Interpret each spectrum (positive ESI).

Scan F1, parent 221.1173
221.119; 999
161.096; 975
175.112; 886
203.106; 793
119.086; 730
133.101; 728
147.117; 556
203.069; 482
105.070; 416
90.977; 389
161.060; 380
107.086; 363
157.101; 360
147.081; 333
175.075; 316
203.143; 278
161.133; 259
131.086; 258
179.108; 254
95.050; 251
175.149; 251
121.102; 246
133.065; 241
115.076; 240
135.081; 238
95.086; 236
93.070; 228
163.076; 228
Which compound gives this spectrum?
C13H17O3+; most likely C13H16O3 as [M+H]+. No structure assigned. It comes off at 13.9 min.
Peak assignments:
93.070 = C7H9+
95.050 = C6H7O+
95.086 = C7H11+
105.070 = C8H9+
107.086 = C8H11+
115.076 = C6H11O2+
119.086 = C9H11+
121.102 = C9H13+
131.086 = C10H11+ loss of C3H6O3
133.065 = C9H9O+ loss of C4H8O2
133.101 = C10H13+ loss of C3H4O3
135.081 = C9H11O+ loss of C4H6O2
147.081 = C10H11O+ loss of C3H6O2
147.117 = C11H15+ loss of C2H2O3
157.101 = C12H13+ loss of CH2O2 + H2O
161.060 = C10H9O2+ loss of C3H8O
161.096 = C11H13O+ loss of C2H4O2
163.076 = C10H11O2+ loss of C3H6O
175.075 = C11H11O2+ loss of C2H6O
175.112 = C12H15O+ loss of CH2O2
179.108 = C11H15O2+ loss of C2H2O
203.106 = C13H15O2+ loss of H2O
221.119 = C13H17O3+ (precursor)

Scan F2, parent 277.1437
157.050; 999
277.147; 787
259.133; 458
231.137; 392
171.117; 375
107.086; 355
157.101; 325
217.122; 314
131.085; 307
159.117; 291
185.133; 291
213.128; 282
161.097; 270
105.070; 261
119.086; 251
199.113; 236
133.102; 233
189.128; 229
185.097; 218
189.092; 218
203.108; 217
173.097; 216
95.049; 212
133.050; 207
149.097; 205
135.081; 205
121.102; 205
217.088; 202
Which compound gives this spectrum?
Precursor loses H2O to 259.133, C2H4O2 to 217.122, CH2O2 + H2O to 213.128, C6H10O4 to 131.085. Low-mass fragments fit 171.117 C13H15+, 159.117 C12H15+, 157.101 C12H13+, 157.050 C7H9O4+, 133.050 C5H9O4+, 131.085 C10H11+, 121.102 C9H13+, 119.086 C9H11+, 107.086 C8H11+, 105.070 C8H9+, 95.049 C6H7O+. It comes off at 14.5 min.

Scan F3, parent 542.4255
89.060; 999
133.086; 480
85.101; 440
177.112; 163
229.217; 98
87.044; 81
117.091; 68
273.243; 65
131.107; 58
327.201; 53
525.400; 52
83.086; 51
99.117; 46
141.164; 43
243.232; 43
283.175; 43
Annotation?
[M+NH4]+ of C27H56O9; a weak lead is CCCCCCCCCCCOCCOCCOCCOCCOCCOCCOCCOCCO or something close to it. It comes off at 10.7 min.
Peak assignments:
83.086 = C6H11+
85.101 = C6H13+
87.044 = C4H7O2+
89.060 = C4H9O2+
99.117 = C7H15+
117.091 = C6H13O2+
131.107 = C7H15O2+
133.086 = C6H13O3+
141.164 = C10H21+
177.112 = C8H17O4+
229.217 = C14H29O2+
243.232 = C15H31O2+
273.243 = C16H33O3+
283.175 = C12H27O7+
327.201 = C14H31O8+
525.400 = C27H57O9+ loss of NH3

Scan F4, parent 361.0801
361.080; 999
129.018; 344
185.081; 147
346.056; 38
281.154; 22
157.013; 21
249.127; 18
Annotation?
Low-mass fragments fit 157.013 C6H5O5+, 129.018 C5H5O4+. Tentative formulas, best first: C14H18ClN2O7+ (67% of fragment height); C13H18N2O8P+ (67% of fragment height). It comes off at 12.7 min.

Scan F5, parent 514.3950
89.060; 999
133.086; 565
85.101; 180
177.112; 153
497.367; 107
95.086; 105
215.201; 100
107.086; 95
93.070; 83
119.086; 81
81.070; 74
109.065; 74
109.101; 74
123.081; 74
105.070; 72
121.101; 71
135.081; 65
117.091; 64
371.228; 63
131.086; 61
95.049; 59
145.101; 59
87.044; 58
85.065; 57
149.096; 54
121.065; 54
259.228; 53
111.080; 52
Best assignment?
[M+NH4]+ of C25H52O9; a weak lead is CCCCCCCCCOCCOCCOCCOCCOCCOCCOCCOCCO or something close to it. Class: Organooxygen compounds. It comes off at 10.1 min.
Chance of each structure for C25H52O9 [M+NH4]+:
CCCCCCCCCOCCOCCOCCOCCOCCOCCOCCOCCO (0.27)
other (0.73)
Peak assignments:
81.070 = C6H9+
85.065 = C5H9O+
85.101 = C6H13+
87.044 = C4H7O2+
89.060 = C4H9O2+
93.070 = C7H9+
95.049 = C6H7O+
95.086 = C7H11+
105.070 = C8H9+
107.086 = C8H11+
109.065 = C7H9O+
109.101 = C8H13+
111.080 = C7H11O+
117.091 = C6H13O2+
119.086 = C9H11+
121.065 = C8H9O+
121.101 = C9H13+
123.081 = C8H11O+
131.086 = C10H11+
133.086 = C6H13O3+
135.081 = C9H11O+
145.101 = C11H13+
149.096 = C10H13O+
177.112 = C8H17O4+
215.201 = C13H27O2+
259.228 = C15H31O3+
371.228 = C16H35O9+

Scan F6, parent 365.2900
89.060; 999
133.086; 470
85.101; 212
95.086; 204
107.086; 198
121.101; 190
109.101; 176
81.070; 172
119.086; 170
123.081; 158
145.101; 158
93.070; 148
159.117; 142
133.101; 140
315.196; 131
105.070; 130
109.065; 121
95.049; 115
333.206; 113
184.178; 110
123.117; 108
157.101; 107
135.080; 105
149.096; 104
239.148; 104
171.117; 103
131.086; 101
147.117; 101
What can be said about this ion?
C19H41O6+; most likely C19H40O6 as [M+H]+. No structure assigned. A better scan would help confirm this. It comes off at 10.1 min.
Peak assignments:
81.070 = C6H9+
85.101 = C6H13+
89.060 = C4H9O2+
93.070 = C7H9+
95.049 = C6H7O+
95.086 = C7H11+
105.070 = C8H9+
107.086 = C8H11+
109.065 = C7H9O+
109.101 = C8H13+
119.086 = C9H11+
121.101 = C9H13+
123.081 = C8H11O+
123.117 = C9H15+
131.086 = C10H11+
133.086 = C6H13O3+
133.101 = C10H13+
135.080 = C9H11O+
145.101 = C11H13+
147.117 = C11H15+
149.096 = C10H13O+
157.101 = C12H13+
159.117 = C12H15+
171.117 = C13H15+
239.148 = C10H23O6+

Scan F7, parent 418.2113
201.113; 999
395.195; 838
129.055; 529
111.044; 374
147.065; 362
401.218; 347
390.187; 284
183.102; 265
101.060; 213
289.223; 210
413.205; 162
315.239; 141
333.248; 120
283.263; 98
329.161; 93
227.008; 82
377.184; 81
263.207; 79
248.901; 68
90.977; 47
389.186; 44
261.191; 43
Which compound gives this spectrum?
Low-mass fragments fit 147.065 C6H11O4+, 129.055 C6H9O3+, 111.044 C6H7O2+, 101.060 C5H9O2+. It comes off at 13.1 min.

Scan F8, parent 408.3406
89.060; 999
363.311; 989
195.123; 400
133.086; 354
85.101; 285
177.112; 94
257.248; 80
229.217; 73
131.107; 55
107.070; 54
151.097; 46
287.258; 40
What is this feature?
[M+H]+ of C22H46O6; a weak lead is Laureth-5, CCCCCCCCCCCCOCCOCCOCCOCCOCCO or something close to it. The selected precursor is its M+1 isotope peak. It comes off at 11.0 min.

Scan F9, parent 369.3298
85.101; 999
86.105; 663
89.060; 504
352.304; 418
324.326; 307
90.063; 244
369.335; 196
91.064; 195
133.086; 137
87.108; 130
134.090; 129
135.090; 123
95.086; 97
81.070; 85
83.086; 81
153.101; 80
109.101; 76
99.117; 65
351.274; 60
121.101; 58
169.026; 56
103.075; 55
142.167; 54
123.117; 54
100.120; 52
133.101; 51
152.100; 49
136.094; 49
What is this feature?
Precursor loses NH3 to 352.304. Low-mass fragments fit 133.101 C10H13+, 133.086 C6H13O3+, 123.117 C9H15+, 121.101 C9H13+, 109.101 C8H13+, 103.075 C5H11O2+, 99.117 C7H15+, 95.086 C7H11+, 89.060 C4H9O2+, 85.101 C6H13+, 83.086 C6H11+, 81.070 C6H9+. Possible markers: 89.060 (polyethylene glycol unit). It comes off at 10.7 min.

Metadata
Source given for the study: environmental samples
MS platform: Q Exactive
Study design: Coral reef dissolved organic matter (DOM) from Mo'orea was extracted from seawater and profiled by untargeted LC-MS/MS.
Setting: coral reef, Mo'orea
Material: seawater DOM (PPL extract)
Method: Q Exactive LC-MS/MS, PPL extract
Project: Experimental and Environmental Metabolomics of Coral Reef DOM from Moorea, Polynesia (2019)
